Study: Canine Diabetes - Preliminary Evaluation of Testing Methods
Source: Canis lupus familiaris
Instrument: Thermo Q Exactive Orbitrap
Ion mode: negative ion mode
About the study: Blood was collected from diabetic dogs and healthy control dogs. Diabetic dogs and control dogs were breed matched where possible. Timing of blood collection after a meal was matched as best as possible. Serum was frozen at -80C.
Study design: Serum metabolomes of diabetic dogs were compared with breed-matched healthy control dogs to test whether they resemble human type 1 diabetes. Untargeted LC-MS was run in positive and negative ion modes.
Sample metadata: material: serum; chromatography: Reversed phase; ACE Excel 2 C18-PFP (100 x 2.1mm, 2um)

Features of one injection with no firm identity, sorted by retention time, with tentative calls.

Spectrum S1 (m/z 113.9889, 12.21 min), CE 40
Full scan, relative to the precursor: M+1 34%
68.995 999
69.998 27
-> [M-H]- of C2HF3O2, probably Trifluoroacetic acid, O=C(O)C(F)(F)F. What was isolated is the M+1 isotope of that ion.

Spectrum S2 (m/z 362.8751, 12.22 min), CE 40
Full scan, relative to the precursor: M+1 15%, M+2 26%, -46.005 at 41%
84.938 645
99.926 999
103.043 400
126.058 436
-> Likely inorganic or metal-containing ion. A better scan would help confirm this.

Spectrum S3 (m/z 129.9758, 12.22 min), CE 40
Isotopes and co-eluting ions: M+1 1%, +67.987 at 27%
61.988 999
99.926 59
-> Likely inorganic or metal-containing ion. A better scan would help confirm this.
